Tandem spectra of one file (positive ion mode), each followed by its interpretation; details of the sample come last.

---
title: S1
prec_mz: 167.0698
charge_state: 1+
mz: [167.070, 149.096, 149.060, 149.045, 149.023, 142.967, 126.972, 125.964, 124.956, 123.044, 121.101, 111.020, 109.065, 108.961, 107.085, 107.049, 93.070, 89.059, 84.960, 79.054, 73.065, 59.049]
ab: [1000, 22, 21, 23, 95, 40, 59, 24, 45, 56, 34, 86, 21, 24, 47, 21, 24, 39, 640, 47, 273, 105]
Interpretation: C9H11O3+; most likely C9H10O3 as [M+H]+. No structure assigned. Retention 537 s.

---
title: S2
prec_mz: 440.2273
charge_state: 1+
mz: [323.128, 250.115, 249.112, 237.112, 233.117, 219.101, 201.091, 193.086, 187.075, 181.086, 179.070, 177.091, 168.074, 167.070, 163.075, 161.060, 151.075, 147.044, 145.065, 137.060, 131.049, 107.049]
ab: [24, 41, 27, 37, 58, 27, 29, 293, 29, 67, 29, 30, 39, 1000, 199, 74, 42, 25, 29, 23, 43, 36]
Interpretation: Tentatively 5,5'-Dimethoxysecoisolariciresinol, COc1cc(CC(CO)C(CO)Cc2cc(OC)c(O)c(OC)c2)cc(OC)c1O (C22H30O8, [M+NH4]+). Likely class: Dibenzylbutane lignans. Estimated probability 0.54. Retention 537 s.
Peaks:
  m/z 131.049 C9H7O+
  m/z 151.075 C9H11O2+
  m/z 161.060 C10H9O2+
  m/z 163.075 C10H11O2+
  m/z 167.070 C9H11O3+
  m/z 181.086 C10H13O3+
  m/z 193.086 C11H13O3+
  m/z 233.117 C14H17O3+
Chance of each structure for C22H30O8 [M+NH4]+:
  54% 5,5'-Dimethoxysecoisolariciresinol, COc1cc(CC(CO)C(CO)Cc2cc(OC)c(O)c(OC)c2)cc(OC)c1O
  46% not listed

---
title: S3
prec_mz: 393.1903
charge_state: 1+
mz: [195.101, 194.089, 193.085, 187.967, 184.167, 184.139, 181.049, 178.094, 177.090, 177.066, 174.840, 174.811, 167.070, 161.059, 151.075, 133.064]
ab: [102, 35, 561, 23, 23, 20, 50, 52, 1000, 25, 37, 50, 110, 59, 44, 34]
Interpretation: C21H29O7+; most likely C21H28O7 as [M+H]+. No structure assigned. Estimated probability 0.71. Retention 549 s.
Peaks:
  m/z 151.075 C9H11O2+
  m/z 161.059 C10H9O2+
  m/z 167.070 C9H11O3+
  m/z 177.090 C11H13O2+
  m/z 181.049 C9H9O4+
  m/z 193.085 C11H13O3+
  m/z 195.101 C11H15O3+

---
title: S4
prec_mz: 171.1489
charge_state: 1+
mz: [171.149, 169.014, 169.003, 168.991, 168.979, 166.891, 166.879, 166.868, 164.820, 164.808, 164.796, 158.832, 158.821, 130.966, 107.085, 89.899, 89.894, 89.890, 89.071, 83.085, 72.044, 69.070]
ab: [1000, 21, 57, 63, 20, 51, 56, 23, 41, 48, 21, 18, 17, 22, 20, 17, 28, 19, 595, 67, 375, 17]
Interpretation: C9H19N2O+; most likely C9H18N2O as [M+H]+. No structure assigned. A better scan would help confirm this. Estimated probability 0.88. Retention 542 s.
Peaks:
  m/z 72.044 C3H6NO+ (loss of C6H13N)
  m/z 83.085 C6H11+ (loss of C3H8N2O)
  m/z 89.071 C3H9N2O+ (loss of C6H10)
  m/z 171.149 precursor
Chance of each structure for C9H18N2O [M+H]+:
  46% 3-Cyclohexyl-1,1-dimethylurea, CN(C)C(=O)NC1CCCCC1
  54% not listed

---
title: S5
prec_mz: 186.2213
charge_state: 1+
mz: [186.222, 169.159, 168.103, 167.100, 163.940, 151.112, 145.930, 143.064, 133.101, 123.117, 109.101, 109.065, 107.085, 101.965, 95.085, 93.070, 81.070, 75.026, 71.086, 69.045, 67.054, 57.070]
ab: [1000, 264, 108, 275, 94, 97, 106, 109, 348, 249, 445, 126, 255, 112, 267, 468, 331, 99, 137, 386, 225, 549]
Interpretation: Composition C12H28N+; not identified further. Retention 545 s.

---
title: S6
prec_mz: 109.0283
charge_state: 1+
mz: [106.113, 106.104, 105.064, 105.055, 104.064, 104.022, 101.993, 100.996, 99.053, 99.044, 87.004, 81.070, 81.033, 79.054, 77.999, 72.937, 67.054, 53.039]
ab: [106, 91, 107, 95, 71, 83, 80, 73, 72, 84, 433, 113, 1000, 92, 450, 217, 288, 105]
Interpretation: Composition C6H5O2+; not identified further. Retention 552 s.

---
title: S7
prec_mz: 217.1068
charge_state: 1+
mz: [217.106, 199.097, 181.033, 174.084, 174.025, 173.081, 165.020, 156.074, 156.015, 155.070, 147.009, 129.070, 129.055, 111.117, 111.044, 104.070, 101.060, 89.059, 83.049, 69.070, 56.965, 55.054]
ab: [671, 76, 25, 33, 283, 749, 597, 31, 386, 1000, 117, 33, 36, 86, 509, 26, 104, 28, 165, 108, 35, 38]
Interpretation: Tentatively Lactone G (AA-DEG), O=C1CCCCC(=O)OCCOCCO1 or a related isomer (C10H16O5, [M+H]+). Estimated probability 0.63. Retention 555 s.
Peaks:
  m/z 69.070 C5H9+
  m/z 83.049 C5H7O+
  m/z 101.060 C5H9O2+
  m/z 111.044 C6H7O2+
  m/z 111.117 C8H15+
  m/z 155.070 C8H11O3+ (loss of C2H6O2)
  m/z 173.081 C8H13O4+ (loss of C2H4O)
  m/z 199.097 C10H15O4+ (loss of H2O)
  m/z 217.106 precursor
Chance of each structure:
  44% Lactone G (AA-DEG), O=C1CCCCC(=O)OCCOCCO1 as [M+H]+
  7% bis(2-hydroxyethyl) hexanedioate, O=C(CCCCC(=O)OCCO)OCCO as [M+H-H2O]+
  6% 6-[2-(2-hydroxyethoxy)ethoxy]-6-oxohexanoic acid, O=C(O)CCCCC(=O)OCCOCCO as [M+H-H2O]+
  43% not listed

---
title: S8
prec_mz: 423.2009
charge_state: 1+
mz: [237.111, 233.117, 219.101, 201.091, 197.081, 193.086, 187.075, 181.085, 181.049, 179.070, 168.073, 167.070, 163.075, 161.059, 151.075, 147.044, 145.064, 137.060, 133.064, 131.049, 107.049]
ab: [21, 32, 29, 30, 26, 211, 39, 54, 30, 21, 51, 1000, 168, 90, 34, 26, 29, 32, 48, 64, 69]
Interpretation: Tentatively 5,5'-Dimethoxysecoisolariciresinol, COc1cc(CC(CO)C(CO)Cc2cc(OC)c(O)c(OC)c2)cc(OC)c1O (C22H30O8, [M+H]+). Estimated probability 0.56. Retention 548 s.
Peaks:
  m/z 107.049 C7H7O+
  m/z 131.049 C9H7O+
  m/z 133.064 C9H9O+
  m/z 161.059 C10H9O2+
  m/z 163.075 C10H11O2+
  m/z 167.070 C9H11O3+
  m/z 181.085 C10H13O3+
  m/z 193.086 C11H13O3+
Chance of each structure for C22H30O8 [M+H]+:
  56% 5,5'-Dimethoxysecoisolariciresinol, COc1cc(CC(CO)C(CO)Cc2cc(OC)c(O)c(OC)c2)cc(OC)c1O
  4% COc1cc(CC(O)C(O)CC(O)CCc2cc(OC)c(O)c(OC)c2)ccc1O
  40% not listed

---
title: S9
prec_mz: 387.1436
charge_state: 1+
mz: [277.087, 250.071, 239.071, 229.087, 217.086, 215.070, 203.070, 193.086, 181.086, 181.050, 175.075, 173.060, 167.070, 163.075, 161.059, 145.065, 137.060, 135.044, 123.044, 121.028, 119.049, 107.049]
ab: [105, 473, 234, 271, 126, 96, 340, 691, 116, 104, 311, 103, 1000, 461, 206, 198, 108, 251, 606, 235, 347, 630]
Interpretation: C21H23O7+; most likely C21H22O7 as [M+H]+. No structure assigned. Estimated probability 0.77. Retention 550 s.
Peaks:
  m/z 107.049 C7H7O+
  m/z 119.049 C8H7O+
  m/z 121.028 C7H5O2+
  m/z 123.044 C7H7O2+
  m/z 135.044 C8H7O2+
  m/z 137.060 C8H9O2+
  m/z 145.065 C10H9O+
  m/z 161.059 C10H9O2+
  m/z 163.075 C10H11O2+
  m/z 167.070 C9H11O3+
  m/z 173.060 C11H9O2+
  m/z 175.075 C11H11O2+
  m/z 181.050 C9H9O4+
  m/z 181.086 C10H13O3+
  m/z 193.086 C11H13O3+
  m/z 203.070 C12H11O3+
  m/z 215.070 C13H11O3+
  m/z 217.086 C13H13O3+
  m/z 239.071 C15H11O3+
Chance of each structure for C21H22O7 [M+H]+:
  13% COc1cc(CC2C(=O)OCC2Cc2ccc3c(c2)OCO3)cc(OC)c1O
  13% COc1cc(C2OCC3C(c4ccc5c(c4)OCO5)OCC23)cc(OC)c1O
  10% 5'-demethylyatein, COc1cc(CC2C(=O)OCC2Cc2ccc3c(c2)OCO3)cc(O)c1OC
  4% COc1cc(C2OCC3C(c4ccc5c(c4)OCO5)OCC23)cc(O)c1OC
  60% not listed

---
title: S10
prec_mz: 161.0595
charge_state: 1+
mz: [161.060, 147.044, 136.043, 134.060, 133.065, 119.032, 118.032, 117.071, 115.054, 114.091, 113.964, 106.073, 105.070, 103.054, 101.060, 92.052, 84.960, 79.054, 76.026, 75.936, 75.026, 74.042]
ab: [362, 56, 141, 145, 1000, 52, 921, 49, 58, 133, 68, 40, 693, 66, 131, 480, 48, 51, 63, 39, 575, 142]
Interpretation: Composition C10H9O2+; not identified further. Retention 550 s.

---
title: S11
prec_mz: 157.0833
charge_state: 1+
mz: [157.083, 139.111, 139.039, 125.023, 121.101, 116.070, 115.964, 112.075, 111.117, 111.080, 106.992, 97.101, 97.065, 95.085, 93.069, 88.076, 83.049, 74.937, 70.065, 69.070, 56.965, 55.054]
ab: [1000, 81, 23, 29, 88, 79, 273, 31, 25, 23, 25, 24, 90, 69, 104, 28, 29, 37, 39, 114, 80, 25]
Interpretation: Low-mass fragments fit 116.070 C5H10NO2+, 112.075 C6H10NO+, 88.076 C4H10NO+, 83.049 C5H7O+. Retention 546 s.

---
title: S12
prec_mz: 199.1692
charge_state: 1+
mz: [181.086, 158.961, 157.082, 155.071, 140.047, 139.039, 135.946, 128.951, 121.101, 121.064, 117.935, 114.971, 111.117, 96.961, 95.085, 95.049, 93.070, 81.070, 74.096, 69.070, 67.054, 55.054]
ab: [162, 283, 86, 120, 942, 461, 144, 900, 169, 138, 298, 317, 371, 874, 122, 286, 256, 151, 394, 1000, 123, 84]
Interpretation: C12H23O2+; most likely C12H22O2 as [M+H]+. No structure assigned. Much of the strong signal is not assigned to this ion. Retention 552 s.

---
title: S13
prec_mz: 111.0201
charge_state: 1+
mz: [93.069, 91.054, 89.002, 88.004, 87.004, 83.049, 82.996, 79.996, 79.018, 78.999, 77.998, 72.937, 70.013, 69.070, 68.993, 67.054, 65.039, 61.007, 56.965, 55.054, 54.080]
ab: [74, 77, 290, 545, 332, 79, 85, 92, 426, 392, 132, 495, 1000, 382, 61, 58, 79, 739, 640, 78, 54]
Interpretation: Unassigned. Retention 550 s.

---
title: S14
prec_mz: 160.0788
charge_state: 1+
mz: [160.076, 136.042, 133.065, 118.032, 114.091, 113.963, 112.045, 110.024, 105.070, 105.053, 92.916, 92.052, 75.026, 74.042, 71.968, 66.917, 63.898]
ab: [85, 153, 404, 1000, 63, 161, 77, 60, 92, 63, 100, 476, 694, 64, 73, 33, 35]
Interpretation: Best ion formula, uncertain: C7H14NOS+. Estimated probability 0.57. Retention 545 s.
Peaks:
  m/z 75.026 C3H7S+ (loss of C4H7NO)
  m/z 92.052 C3H10NS+ (loss of C4H4O)
  m/z 114.091 C6H12NO+ (loss of CH2S)
  m/z 118.032 C4H8NOS+ (loss of C3H6)

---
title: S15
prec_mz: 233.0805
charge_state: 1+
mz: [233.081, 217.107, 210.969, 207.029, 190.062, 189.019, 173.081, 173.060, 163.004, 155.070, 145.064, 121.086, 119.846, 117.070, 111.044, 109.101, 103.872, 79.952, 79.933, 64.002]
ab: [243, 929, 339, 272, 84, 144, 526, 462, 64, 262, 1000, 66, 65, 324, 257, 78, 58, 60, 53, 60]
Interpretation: Composition C13H13O4+; not identified further. Retention 549 s.

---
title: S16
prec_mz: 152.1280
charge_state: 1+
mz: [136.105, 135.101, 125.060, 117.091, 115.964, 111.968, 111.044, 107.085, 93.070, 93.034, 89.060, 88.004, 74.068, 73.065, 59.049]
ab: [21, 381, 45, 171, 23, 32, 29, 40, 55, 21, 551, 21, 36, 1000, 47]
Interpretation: Tentatively 2-(2-Ethoxyethoxy)ethanol, CCOCCOCCO (C6H14O3, [M+NH4]+). Estimated probability 0.54. Retention 551 s.
Peaks:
  m/z 59.049 C3H7O+ (loss of C3H11NO2)
  m/z 73.065 C4H9O+ (loss of C2H9NO2)
  m/z 89.060 C4H9O2+ (loss of C2H9NO)
  m/z 117.091 C6H13O2+ (loss of H2O + NH3)
  m/z 135.101 C6H15O3+ (loss of NH3)
Chance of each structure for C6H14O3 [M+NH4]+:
  54% 2-(2-Ethoxyethoxy)ethanol, CCOCCOCCO
  46% not listed

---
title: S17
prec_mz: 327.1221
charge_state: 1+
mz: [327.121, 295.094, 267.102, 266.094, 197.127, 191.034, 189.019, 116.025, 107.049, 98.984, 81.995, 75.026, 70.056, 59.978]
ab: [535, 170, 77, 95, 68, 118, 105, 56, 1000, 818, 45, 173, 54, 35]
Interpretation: Composition C19H19O5+; not identified further. A better scan would help confirm this. Retention 548 s.

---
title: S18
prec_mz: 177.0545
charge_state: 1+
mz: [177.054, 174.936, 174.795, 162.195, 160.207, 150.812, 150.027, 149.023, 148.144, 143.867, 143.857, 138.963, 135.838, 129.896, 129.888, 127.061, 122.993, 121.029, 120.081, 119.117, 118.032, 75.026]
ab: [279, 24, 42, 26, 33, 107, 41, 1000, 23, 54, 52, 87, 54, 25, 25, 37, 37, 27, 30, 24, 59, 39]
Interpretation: Likely Monoethyl phthalate, CCOC(=O)c1ccccc1C(=O)O or a close isomer (C10H10O4, [M+H-H2O]+). Estimated probability 0.84. Retention 541 s.
Peaks:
  m/z 149.023 C8H5O3+ (loss of C2H4)
  m/z 177.054 precursor
Chance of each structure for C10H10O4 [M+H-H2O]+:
  18% Monoethyl phthalate, CCOC(=O)c1ccccc1C(=O)O
  82% not listed

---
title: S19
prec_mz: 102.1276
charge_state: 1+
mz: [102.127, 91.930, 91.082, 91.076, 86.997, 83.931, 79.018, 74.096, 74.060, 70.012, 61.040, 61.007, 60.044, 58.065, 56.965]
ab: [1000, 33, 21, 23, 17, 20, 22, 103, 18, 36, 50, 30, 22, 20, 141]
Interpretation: Composition C6H16N+; not identified further. Retention 544 s.

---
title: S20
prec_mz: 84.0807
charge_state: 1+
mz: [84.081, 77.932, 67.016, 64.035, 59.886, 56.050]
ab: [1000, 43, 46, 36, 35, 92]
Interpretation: C5H10N+; most likely C5H9N as [M+H]+. No structure assigned. Retention 549 s.

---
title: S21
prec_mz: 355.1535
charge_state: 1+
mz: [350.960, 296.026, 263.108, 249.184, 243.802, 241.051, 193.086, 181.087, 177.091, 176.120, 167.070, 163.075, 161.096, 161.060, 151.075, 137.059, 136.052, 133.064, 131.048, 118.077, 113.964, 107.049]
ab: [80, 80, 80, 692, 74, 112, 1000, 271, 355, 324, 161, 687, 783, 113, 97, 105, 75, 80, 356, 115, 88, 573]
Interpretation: Best ion formula, uncertain: C21H23O5+. Estimated probability 0.51. Retention 538 s.
Peaks:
  m/z 107.049 C7H7O+
  m/z 118.077 C9H10+•
  m/z 131.048 C9H7O+
  m/z 133.064 C9H9O+
  m/z 137.059 C8H9O2+
  m/z 151.075 C9H11O2+
  m/z 161.060 C10H9O2+
  m/z 161.096 C11H13O+
  m/z 163.075 C10H11O2+
  m/z 167.070 C9H11O3+
  m/z 176.120 C12H16O+•
  m/z 177.091 C11H13O2+
  m/z 181.087 C10H13O3+
  m/z 193.086 C11H13O3+

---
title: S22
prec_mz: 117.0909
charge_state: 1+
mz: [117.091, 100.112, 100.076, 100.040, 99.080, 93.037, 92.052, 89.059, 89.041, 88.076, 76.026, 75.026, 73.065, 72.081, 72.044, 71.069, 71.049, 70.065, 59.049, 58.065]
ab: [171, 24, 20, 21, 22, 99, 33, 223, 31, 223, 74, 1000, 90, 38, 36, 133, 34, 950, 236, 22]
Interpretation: Precursor loses C2H4 to 89.059. Low-mass fragments fit 89.059 C4H9O2+, 88.076 C4H10NO+, 73.065 C4H9O+, 70.065 C4H8N+, 59.049 C3H7O+. Commonly read as 89.059 (polyethylene glycol unit), 70.065 (proline immonium), though other structures fit. Retention 537 s.

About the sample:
Organisms in the study include: Aspergillaceae sp., Meruliaceae sp.
MS platform: Q Exactive Plus
Preparation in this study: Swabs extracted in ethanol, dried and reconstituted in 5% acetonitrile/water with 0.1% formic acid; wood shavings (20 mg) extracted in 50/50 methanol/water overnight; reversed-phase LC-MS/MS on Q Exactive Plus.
Sample metadata: extract: 50/50 methanol/water; material: unwetted wood shavings
Study: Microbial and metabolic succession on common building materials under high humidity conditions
